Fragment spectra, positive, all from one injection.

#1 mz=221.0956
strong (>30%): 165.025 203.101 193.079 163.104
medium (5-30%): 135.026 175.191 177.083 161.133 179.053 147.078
Ion formula C16H13O+; adduct and structure open. A better scan would help confirm this. Much of the strong signal is not assigned to this ion. RT = 612 s

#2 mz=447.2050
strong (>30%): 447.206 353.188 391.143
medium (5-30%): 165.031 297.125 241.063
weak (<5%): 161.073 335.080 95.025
Losses from the precursor: C4H8 to 391.143. Ranked ion formulas (unconfirmed): C21H37O6P2+ (score 0.28, explains 97%). RT = 625 s

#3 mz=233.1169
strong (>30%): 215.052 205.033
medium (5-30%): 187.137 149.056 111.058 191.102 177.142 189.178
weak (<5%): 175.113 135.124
Ion formula C14H17O3+; adduct and structure open. A better scan would help confirm this. Much of the strong signal is not assigned to this ion. RT = 410 s

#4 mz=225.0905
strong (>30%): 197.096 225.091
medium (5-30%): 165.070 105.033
Tentatively methyl 2-hydroxy-2,2-diphenylacetate, COC(=O)C(O)(c1ccccc1)c1ccccc1 (C15H14O3, [M+H-H2O]+). RT = 552 s.
Structure candidates for C15H14O3 [M+H-H2O]+, most likely first: methyl 2-hydroxy-2,2-diphenylacetate, COC(=O)C(O)(c1ccccc1)c1ccccc1 (69%); not listed (31%)
Peak assignments: 225.091: C15H13O2+ precursor; 197.096: C14H13O+ (CO lost); 165.070: C13H9+ (C2H4O2 lost); 105.033: C7H5O+ (C8H8O lost)

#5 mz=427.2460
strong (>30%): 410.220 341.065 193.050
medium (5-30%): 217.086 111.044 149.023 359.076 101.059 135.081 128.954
Losses from the precursor: NH3 to 410.220. Low-mass fragments fit 135.081 C9H11O+, 111.044 C6H7O2+. RT = 573 s

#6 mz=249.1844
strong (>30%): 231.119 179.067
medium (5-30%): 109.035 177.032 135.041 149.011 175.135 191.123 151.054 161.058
Ion formula C16H25O2+; adduct and structure open. A better scan would help confirm this. Much of the strong signal is not assigned to this ion. RT = 596 s

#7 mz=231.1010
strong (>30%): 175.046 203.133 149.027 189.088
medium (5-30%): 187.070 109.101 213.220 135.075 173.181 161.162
Ion formula C14H15O3+; adduct and structure open. A better scan would help confirm this. Much of the strong signal is not assigned to this ion. RT = 444 s

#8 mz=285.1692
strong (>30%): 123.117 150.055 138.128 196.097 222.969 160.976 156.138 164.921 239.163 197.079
Ion formula C15H25O5+; adduct and structure open. A better scan would help confirm this. RT = 285 s

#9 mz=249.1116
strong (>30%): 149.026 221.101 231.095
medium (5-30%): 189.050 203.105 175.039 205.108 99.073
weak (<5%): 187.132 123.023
Ion formula C14H17O4+; adduct and structure open. A better scan would help confirm this. Much of the strong signal is not assigned to this ion. RT = 337 s

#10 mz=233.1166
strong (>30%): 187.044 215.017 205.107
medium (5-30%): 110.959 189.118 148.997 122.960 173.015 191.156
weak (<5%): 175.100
Ion formula C14H17O3+; adduct and structure open. A better scan would help confirm this. Much of the strong signal is not assigned to this ion. RT = 328 s

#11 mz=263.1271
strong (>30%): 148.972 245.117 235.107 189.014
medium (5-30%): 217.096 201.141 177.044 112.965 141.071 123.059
Ion formula probably C15H19O4+. Much of the strong signal is not assigned to this ion. RT = 401 s

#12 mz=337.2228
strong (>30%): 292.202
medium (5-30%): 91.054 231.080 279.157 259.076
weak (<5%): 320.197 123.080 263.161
Losses from the precursor: CH3NO to 292.202. Ranked ion formulas (unconfirmed): C17H29N4O3+ (score 0.95, explains 53%). Top candidate: [M+H]+ of C17H28N4O3. Under C17H29N4O3+: main product ions: 292.202 C16H26N3O2+, 91.054 C7H7+. RT = 326 s

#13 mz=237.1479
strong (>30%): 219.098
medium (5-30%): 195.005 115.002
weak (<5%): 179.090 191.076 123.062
Ion formula C14H21O3+; adduct and structure open. A better scan would help confirm this. Much of the strong signal is not assigned to this ion. RT = 378 s

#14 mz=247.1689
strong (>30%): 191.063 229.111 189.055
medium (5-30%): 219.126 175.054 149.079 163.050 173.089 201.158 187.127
Ion formula C16H23O2+; adduct and structure open. A better scan would help confirm this. Much of the strong signal is not assigned to this ion. RT = 621 s

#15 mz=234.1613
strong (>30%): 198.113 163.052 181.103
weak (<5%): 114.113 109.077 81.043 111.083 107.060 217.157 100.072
Ion formula probably C12H25ClNO+. A better scan would help confirm this. Much of the strong signal is not assigned to this ion. RT = 615 s

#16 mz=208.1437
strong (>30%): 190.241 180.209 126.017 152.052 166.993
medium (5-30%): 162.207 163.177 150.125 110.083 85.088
Ion formula C11H18N3O+; adduct and structure open. A better scan would help confirm this. Much of the strong signal is not assigned to this ion. RT = 481 s

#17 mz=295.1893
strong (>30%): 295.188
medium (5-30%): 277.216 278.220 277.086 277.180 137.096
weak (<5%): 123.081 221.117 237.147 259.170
Losses from the precursor: H2O to 277.180, 2 H2O to 259.170. Low-mass fragments fit 137.096 C9H13O+, 123.081 C8H11O+. RT = 371 s

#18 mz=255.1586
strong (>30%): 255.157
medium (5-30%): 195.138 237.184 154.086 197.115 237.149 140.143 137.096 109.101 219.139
Losses from the precursor: H2O to 237.149, 2 H2O to 219.139, C2H4O2 to 195.138, C6H10O4 to 109.101. Low-mass fragments fit 109.101 C8H13+. RT = 338 s

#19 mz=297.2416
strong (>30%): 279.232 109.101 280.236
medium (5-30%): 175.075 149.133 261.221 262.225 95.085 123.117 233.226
Ion C18H33O3+, likely [M+H]+ of C18H32O3; structure open. RT = 632 s.
Peak assignments: 279.232: C18H31O2+ (H2O lost); 261.221: C18H29O+ (2 H2O lost); 233.226: C17H29+ (CH2O2 + H2O lost); 149.133: C11H17+ (C7H16O3 lost); 123.117: C9H15+ (C9H18O3 lost); 109.101: C8H13+ (C10H20O3 lost); 95.085: C7H11+

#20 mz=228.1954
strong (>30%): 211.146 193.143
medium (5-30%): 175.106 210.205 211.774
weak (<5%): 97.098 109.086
Ion formula C13H26NO2+; adduct and structure open. A better scan would help confirm this. Much of the strong signal is not assigned to this ion. RT = 375 s

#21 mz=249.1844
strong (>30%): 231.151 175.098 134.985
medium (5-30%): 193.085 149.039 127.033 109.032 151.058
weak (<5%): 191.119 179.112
Ion formula C16H25O2+; adduct and structure open. A better scan would help confirm this. Much of the strong signal is not assigned to this ion. RT = 528 s

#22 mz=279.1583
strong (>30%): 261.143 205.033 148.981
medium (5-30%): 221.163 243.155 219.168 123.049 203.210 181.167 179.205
Ion formula probably C16H23O4+. Much of the strong signal is not assigned to this ion. RT = 319 s

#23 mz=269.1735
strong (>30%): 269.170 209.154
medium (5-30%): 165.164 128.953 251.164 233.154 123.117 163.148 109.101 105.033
Losses from the precursor: H2O to 251.164, 2 H2O to 233.154, C2H4O2 to 209.154, C6H10O4 to 123.117. Low-mass fragments fit 165.164 C12H21+, 163.148 C12H19+, 123.117 C9H15+, 109.101 C8H13+. RT = 300 s

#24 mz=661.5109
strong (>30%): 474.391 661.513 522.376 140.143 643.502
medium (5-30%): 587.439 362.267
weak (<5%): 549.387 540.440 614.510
Losses from the precursor: H2O to 643.502. Low-mass fragments fit 140.143 C9H18N+. Ranked ion formulas (unconfirmed): C37H70N2NaO6+ (score 0.11, explains 96%). RT = 646 s

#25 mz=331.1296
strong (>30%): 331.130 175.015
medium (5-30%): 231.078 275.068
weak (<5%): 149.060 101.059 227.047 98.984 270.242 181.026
Ion formula probably C15H24O6P+. RT = 583 s.
Structure candidates for C15H23O6P [M+H]+, most likely first: CCCCOP(=O)(OCC1(CO)COC1)Oc1ccccc1 (in silico) (15%); not listed (85%)
Peak assignments: 331.130: C15H24O6P+ precursor; 275.068: C11H16O6P+ (C4H8 lost); 231.078: C10H16O4P+ (C5H8O2 lost); 227.047: C10H12O4P+ (C5H12O2 lost); 175.015: C6H8O4P+ (C9H16O2 lost); 149.060: C9H9O2+ (C6H15O4P lost); 101.059: C5H9O2+; 98.984: H4O4P+

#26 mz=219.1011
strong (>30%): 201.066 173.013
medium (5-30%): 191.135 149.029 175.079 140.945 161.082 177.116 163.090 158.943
Ion formula C13H15O3+; adduct and structure open. A better scan would help confirm this. Much of the strong signal is not assigned to this ion. RT = 377 s

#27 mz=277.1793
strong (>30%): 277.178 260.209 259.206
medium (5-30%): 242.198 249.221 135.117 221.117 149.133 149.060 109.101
Ion C17H25O3+, likely [M+H]+ of C17H24O3; structure open. RT = 523 s

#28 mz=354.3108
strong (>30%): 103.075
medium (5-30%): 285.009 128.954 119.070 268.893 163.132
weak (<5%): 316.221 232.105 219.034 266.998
Low-mass fragments fit 119.070 C5H11O3+, 103.075 C5H11O2+. Ranked ion formulas (unconfirmed): C20H40N3O2+ (score 0.09, explains 31%). RT = 612 s

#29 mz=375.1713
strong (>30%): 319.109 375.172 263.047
Losses from the precursor: C4H8 to 319.109. Ranked ion formulas (unconfirmed): C21H28O4P+ (score 0.70, explains 90%). Top candidate: [M+H]+ of C21H27O4P. Under C21H28O4P+: fragments: 319.109 C17H20O4P+, 263.047 C13H12O4P+. RT = 406 s

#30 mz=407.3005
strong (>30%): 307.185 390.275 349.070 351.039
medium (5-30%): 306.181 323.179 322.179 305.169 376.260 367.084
Ion formula probably C22H39N4O3+. A better scan would help confirm this. RT = 564 s

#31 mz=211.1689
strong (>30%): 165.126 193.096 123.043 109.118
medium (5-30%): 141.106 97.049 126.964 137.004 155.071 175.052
Ion formula probably C13H23O2+. A better scan would help confirm this. Much of the strong signal is not assigned to this ion. RT = 635 s

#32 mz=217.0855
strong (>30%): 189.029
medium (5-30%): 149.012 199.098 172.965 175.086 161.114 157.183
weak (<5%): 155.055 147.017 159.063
Ion formula C13H13O3+; adduct and structure open. A better scan would help confirm this. Much of the strong signal is not assigned to this ion. RT = 360 s

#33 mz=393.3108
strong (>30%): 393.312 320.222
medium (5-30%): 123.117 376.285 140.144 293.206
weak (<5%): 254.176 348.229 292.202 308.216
Ion formula probably C23H41N2O3+. A better scan would help confirm this. RT = 354 s.
Peak assignments: 393.312: C23H41N2O3+ precursor; 376.285: C23H38NO3+ (NH3 lost); 320.222: C19H30NO3+ (C4H11N lost); 254.176: C14H24NO3+ (C9H17N lost); 140.144: C9H18N+; 123.117: C9H15+

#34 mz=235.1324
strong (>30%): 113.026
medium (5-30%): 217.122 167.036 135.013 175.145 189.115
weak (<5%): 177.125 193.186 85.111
Ion formula C14H19O3+; adduct and structure open. A better scan would help confirm this. Much of the strong signal is not assigned to this ion. RT = 406 s

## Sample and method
Organism or sample type: Homo sapiens
Acquired on: LTQ Orbitrap Velos
Preparation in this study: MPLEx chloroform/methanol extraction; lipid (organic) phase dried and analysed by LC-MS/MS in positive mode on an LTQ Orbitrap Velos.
Method: lipidomics, positive mode
Material: Calu-3 2B4 cells
Time: 12 hours
Treatment: MERS-CoV delta4b mutant infection
Data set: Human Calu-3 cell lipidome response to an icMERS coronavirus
